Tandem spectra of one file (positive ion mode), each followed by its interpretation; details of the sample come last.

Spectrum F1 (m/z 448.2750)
'70.065','281';
'73.029','49' C3H5O2+;
'86.096','53';
'87.044','999' C4H7O2+;
'89.060','258' C4H9O2+;
'113.060','140' C6H9O2+;
'120.081','58';
'131.070','135' C6H11O3+;
'133.086','134';
'249.159','91'
Best ion formula, uncertain: C18H42NO11+. (p = 0.66). Retention time: 2.5 min.

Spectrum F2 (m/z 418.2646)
'59.050','68' C3H7O+;
'70.065','61';
'87.044','741' C4H7O2+;
'89.060','999' C4H9O2+;
'103.075','67' C5H11O2+;
'131.070','229' C6H11O3+;
'133.086','604';
'175.096','137' C8H15O4+;
'177.112','164' C8H17O4+;
'327.201','153' C14H31O8+ (loss of C3H9NO2)
C17H40NO10+; most likely C17H36O10 as [M+NH4]+. No structure assigned. (p = 0.81). Retention time: 2.5 min.

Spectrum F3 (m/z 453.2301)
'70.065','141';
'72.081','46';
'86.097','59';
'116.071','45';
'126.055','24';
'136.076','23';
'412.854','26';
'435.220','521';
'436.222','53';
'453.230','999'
Precursor loses H2O to 435.220. Fragments with one fitting formula: 116.071 C5H10NO2+, 86.097 C5H12N+, 72.081 C4H10N+, 70.065 C4H8N+. Tentative formulas, best first: C27H34ClN2O2+ (score 0.23, explains 77%); C25H30FN4O3+ (score 0.12, explains 81%). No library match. Retention time: 2.5 min.

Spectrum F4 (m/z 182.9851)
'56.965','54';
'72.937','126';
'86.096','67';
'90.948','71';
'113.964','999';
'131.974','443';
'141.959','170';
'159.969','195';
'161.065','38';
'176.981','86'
Reads as inorganic or metal-containing ion. (p = 0.80). Retention time: 2.5 min.

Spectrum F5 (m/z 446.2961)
'70.065','64';
'87.044','346' C4H7O2+;
'89.060','821' C4H9O2+;
'103.039','999' C4H7O3+;
'131.070','137' C6H11O3+;
'133.086','460';
'147.065','185' C6H11O4+;
'177.112','107' C8H17O4+;
'191.091','107' C8H15O5+;
'249.159','65'
C19H44NO10+; most likely C19H40O10 as [M+NH4]+. No structure assigned. (p = 0.79). Retention time: 2.5 min.
Possible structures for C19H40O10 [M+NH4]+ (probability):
nonaethylene glycol monomethyl ether, COCCOCCOCCOCCOCCOCCOCCOCCOCCO (0.30)
CC(O)COCCOCCOCCOCCOCCOCCOCCOCCO (0.03)
none of these (0.67)

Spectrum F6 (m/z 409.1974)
'70.065','180' C4H8N+;
'116.071','396' C5H10NO2+;
'120.081','222' C8H10N+;
'212.107','588' C14H14NO+ (loss of C6H15NO6);
'248.128','533' C14H18NO3+ (loss of C6H11NO4);
'258.112','200' C15H16NO3+ (loss of C5H13NO4);
'263.139','163' C14H19N2O3+ (loss of C6H10O4);
'355.165','999' C20H23N2O4+ (loss of 3 H2O);
'373.176','639' C20H25N2O5+ (loss of 2 H2O);
'391.188','160' C20H27N2O6+ (loss of H2O)
C20H29N2O7+; most likely C20H28N2O7 as [M+H]+. No structure assigned. Likely class: Carboxylic acids and derivatives. (p = 0.87). Retention time: 2.5 min.

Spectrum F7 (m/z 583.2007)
'70.065','999' C4H8N+;
'89.060','331' C4H9O2+;
'109.005','280' C4H6KO+;
'126.055','238' C6H8NO2+;
'133.086','280';
'138.055','275' C7H8NO2+;
'153.031','313' C6H10KO2+;
'213.123','345' C10H17N2O3+;
'537.169','331';
'583.199','557' C23H36KN4O11+ (precursor)
Best ion formula, uncertain: C23H36KN4O11+. This ion alone may not settle the call. (p = 0.66). Retention time: 2.5 min.

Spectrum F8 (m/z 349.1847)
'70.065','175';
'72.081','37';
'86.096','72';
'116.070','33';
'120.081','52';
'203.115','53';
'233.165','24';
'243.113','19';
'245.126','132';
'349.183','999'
Fragments with one fitting formula: 120.081 C8H10N+, 116.070 C5H10NO2+, 86.096 C5H12N+, 72.081 C4H10N+, 70.065 C4H8N+. No confident formula. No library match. Retention time: 2.5 min.

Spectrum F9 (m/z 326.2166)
'87.044','129' C4H7O2+;
'89.060','999' C4H9O2+;
'115.075','177' C6H11O2+;
'133.086','591';
'136.112','57';
'164.107','60' C10H14NO+ (loss of C4H18O6);
'177.112','99' C8H17O4+ (loss of C6H15NO3);
'245.164','53';
'273.159','367';
'326.217','260' C14H32NO7+ (precursor)
C14H32NO7+; most likely C14H28O7 as [M+NH4]+. No structure assigned. (p = 0.90). Retention time: 2.5 min.
Possible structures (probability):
21-Crown-7, C1COCCOCCOCCOCCOCCOCCO1 as [M+NH4]+ (0.45)
C=COCCOCCOCCOCCOCCOCCO as [M+NH4]+ (0.12)
2-methyl-1,3,6,9,12,15,18-heptaoxacycloicosane, CC1OCCOCCOCCOCCOCCOCCO1 as [M+NH4]+ (0.07)
NCCOCCOCCOCCOCCOCCOCCO as [M+H]+ (0.03)
none of these (0.33)

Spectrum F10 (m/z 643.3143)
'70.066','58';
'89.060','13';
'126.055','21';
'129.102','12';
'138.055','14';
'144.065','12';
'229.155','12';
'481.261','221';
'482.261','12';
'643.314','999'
Precursor loses C6H10O5 to 481.261. Fragments with one fitting formula: 144.065 C6H10NO3+, 138.055 C7H8NO2+, 129.102 C6H13N2O+, 126.055 C6H8NO2+, 89.060 C4H9O2+, 70.066 C4H8N+. No confident formula. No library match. Retention time: 2.5 min.

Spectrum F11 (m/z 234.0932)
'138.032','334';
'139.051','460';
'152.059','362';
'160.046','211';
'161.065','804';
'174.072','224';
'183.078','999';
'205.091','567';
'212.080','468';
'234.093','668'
Precursor loses C2H4O2 to 174.072. No confident formula. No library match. Retention time: 2.5 min.

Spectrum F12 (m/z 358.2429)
'59.050','760' C3H7O+;
'70.065','62';
'86.096','82';
'87.044','50' C4H7O2+;
'89.060','822' C4H9O2+;
'103.075','999' C5H11O2+;
'133.086','513';
'147.101','362' C7H15O3+;
'177.112','133' C8H17O4+ (loss of C7H19NO4);
'341.217','250' C15H33O8+ (loss of NH3)
[M+NH4]+ of C15H32O8, probably COCCOCCOCCOCCOCCOCCOCCO. Likely class: Organooxygen compounds. (p = 0.79). Retention time: 2.6 min.
Possible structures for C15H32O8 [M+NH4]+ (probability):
COCCOCCOCCOCCOCCOCCOCCO (0.79)
none of these (0.21)

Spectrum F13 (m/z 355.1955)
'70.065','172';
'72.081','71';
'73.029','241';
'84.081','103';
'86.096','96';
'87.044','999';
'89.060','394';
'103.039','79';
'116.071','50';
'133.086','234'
Fragments with one fitting formula: 116.071 C5H10NO2+, 103.039 C4H7O3+, 89.060 C4H9O2+, 87.044 C4H7O2+, 86.096 C5H12N+, 84.081 C5H10N+, 73.029 C3H5O2+, 72.081 C4H10N+, 70.065 C4H8N+. No confident formula. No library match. Retention time: 2.6 min.

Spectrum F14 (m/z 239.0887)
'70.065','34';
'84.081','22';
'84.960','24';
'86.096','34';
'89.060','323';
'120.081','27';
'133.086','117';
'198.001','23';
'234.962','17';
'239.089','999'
Fragments with one fitting formula: 120.081 C8H10N+, 89.060 C4H9O2+, 86.096 C5H12N+, 84.081 C5H10N+, 70.065 C4H8N+. No confident formula. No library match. Retention time: 2.6 min.

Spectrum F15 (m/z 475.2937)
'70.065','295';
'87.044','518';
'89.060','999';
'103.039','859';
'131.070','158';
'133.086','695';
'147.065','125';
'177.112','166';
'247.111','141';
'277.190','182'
Best ion formula, uncertain: C20H44NO11+. The selected precursor is its M+1 isotope peak. (p = 0.82). Retention time: 2.6 min.

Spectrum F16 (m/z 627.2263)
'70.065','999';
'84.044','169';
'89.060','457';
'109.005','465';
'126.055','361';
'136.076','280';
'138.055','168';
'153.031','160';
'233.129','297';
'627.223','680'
Fragments with one fitting formula: 138.055 C7H8NO2+, 136.076 C8H10NO+, 126.055 C6H8NO2+, 89.060 C4H9O2+, 84.044 C4H6NO+, 70.065 C4H8N+. No confident formula. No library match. Retention time: 2.6 min.

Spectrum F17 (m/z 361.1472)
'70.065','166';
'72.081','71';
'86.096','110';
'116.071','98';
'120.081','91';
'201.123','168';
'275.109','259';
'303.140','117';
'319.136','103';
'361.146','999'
Precursor loses C2H2O to 319.136. Fragments with one fitting formula: 120.081 C8H10N+, 116.071 C5H10NO2+, 86.096 C5H12N+, 72.081 C4H10N+, 70.065 C4H8N+. No confident formula. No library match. Retention time: 2.6 min.

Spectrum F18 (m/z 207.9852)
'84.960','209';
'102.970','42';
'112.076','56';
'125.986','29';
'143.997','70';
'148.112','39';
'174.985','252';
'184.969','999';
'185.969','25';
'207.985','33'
Reads as inorganic or metal-containing ion. (p = 0.80). Retention time: 2.6 min.

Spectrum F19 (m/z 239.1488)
'70.065','98';
'84.960','88';
'85.029','54' C4H5O2+ (loss of C6H18O4);
'86.096','93';
'89.060','999' C4H9O2+ (loss of C6H14O4);
'133.086','362';
'198.001','67';
'217.075','204';
'235.085','74';
'239.147','62' C10H23O6+ (precursor)
[M+H]+ of C10H22O6, probably pentaethylene glycol, OCCOCCOCCOCCOCCO. Likely class: Organooxygen compounds. (p = 0.82). Retention time: 2.6 min.
Possible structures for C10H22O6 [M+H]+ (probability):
pentaethylene glycol, OCCOCCOCCOCCOCCO (0.82)
none of these (0.18)

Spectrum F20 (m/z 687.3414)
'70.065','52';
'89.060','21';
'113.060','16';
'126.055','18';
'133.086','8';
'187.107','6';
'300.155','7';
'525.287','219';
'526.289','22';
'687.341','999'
Precursor loses C6H10O5 to 525.287. Fragments with one fitting formula: 126.055 C6H8NO2+, 113.060 C6H9O2+, 89.060 C4H9O2+, 70.065 C4H8N+. No confident formula. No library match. Retention time: 2.6 min.

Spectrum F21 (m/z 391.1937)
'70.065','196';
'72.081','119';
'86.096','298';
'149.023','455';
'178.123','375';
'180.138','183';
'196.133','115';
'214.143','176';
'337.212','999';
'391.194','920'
Fragments with one fitting formula: 86.096 C5H12N+, 72.081 C4H10N+, 70.065 C4H8N+. No confident formula. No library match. Retention time: 2.7 min.

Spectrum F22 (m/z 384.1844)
'70.065','999' C4H8N+;
'72.081','356' C4H10N+;
'86.096','610' C5H12N+;
'87.044','244' C4H7O2+;
'89.060','353';
'116.071','303' C5H10NO2+;
'229.154','205';
'251.179','373';
'286.216','464' C19H28NO+ (loss of H2O4S);
'384.185','621' C19H30NO5S+ (precursor)
Best ion formula, uncertain: C19H30NO5S+. A better scan would help confirm this. (p = 0.64). Retention time: 2.7 min.

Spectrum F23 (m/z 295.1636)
'70.065','73' C4H8N+;
'72.081','47' C4H10N+;
'84.081','44' C5H10N+;
'86.096','60' C5H12N+;
'87.044','84' C4H7O2+;
'89.060','47';
'150.091','124' C9H12NO+ (loss of C6H11NO3);
'168.102','186' C9H14NO2+ (loss of C6H9NO2);
'249.159','251' C14H21N2O2+ (loss of CH2O2);
'295.165','999' C15H23N2O4+ (precursor)
Best ion formula, uncertain: C15H23N2O4+. A better scan would help confirm this. (p = 0.85). Retention time: 2.7 min.

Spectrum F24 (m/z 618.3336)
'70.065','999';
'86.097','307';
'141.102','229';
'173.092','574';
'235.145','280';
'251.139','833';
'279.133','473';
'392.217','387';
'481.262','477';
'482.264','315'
Best ion formula, uncertain: C26H52NO15+. A better scan would help confirm this. Retention time: 2.7 min.

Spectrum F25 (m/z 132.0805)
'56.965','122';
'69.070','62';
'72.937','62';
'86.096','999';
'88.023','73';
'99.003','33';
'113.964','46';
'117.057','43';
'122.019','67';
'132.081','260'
The ion is C9H10N+. Possibly formed in the source. Some main peaks are unassigned, so the spectrum may be mixed. Retention time: 2.7 min.

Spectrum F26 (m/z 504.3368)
'87.044','79' C4H7O2+;
'89.060','999' C4H9O2+;
'90.063','23';
'103.039','28';
'131.070','32';
'133.086','716';
'177.112','203' C8H17O4+;
'221.139','31';
'459.279','96' C20H43O11+ (loss of C2H7N);
'504.337','43' C22H50NO11+ (precursor)
Tentatively CCOCCOCCOCCOCCOCCOCCOCCOCCOCCOCCO (C22H46O11, [M+NH4]+). Likely class: Organooxygen compounds. (p = 0.64). Retention time: 2.7 min.
Possible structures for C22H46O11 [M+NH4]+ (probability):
CCOCCOCCOCCOCCOCCOCCOCCOCCOCCOCCO (0.64)
OCCOCCOCCOCCOCCCCOCCOCCOCCOCCOCCO (0.03)
none of these (0.33)

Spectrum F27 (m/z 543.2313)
'163.028','140';
'189.043','120' C11H6N2Na+;
'207.054','263';
'233.070','459' C13H10N2NaO+;
'251.080','240' C13H12N2NaO2+;
'277.095','360' C15H14N2NaO2+;
'303.111','97' C17H16N2NaO2+;
'453.201','86';
'497.227','999' C25H34N2NaO7+ (loss of CH2O2);
'498.231','102'
Best ion formula, uncertain: C26H36N2NaO9+. This ion alone may not settle the call. (p = 0.71). Retention time: 2.7 min.

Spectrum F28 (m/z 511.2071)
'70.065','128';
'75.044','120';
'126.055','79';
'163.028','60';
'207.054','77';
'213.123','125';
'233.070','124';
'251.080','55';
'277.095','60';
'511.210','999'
Fragments with one fitting formula: 126.055 C6H8NO2+, 75.044 C3H7O2+, 70.065 C4H8N+. No confident formula. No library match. Retention time: 2.7 min.

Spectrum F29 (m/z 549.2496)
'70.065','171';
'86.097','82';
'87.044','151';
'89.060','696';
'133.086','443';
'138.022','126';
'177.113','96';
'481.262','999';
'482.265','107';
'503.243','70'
Fragments with one fitting formula: 89.060 C4H9O2+, 87.044 C4H7O2+, 86.097 C5H12N+, 70.065 C4H8N+. No confident formula. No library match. Retention time: 2.7 min.

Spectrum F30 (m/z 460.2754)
'70.065','35';
'73.029','71' C3H5O2+;
'87.044','85' C4H7O2+;
'89.060','999' C4H9O2+;
'90.063','36';
'117.055','609' C5H9O3+;
'133.086','589';
'177.112','142' C8H17O4+;
'371.228','84' C16H35O9+ (loss of C3H7NO2);
'443.249','40'
[M+NH4]+ of C19H38O11, probably COC(=O)COCCOCCOCCOCCOCCOCCOCCOCCO. Likely class: Carboxylic acids and derivatives. (p = 0.72). Retention time: 2.8 min.
Possible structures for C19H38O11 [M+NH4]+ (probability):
COC(=O)COCCOCCOCCOCCOCCOCCOCCOCCO (0.72)
O=C(O)CCOCCOCCOCCOCCOCCOCCOCCOCCO (0.05)
none of these (0.23)

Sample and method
Species: Homo sapiens
MS platform: Q Exactive
Study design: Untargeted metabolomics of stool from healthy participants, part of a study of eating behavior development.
Extract: ethanol-water (9:1)
Material: stool
Method: C18 RP-UHPLC, Q Exactive, positive mode
Clinical group: healthy
Dataset: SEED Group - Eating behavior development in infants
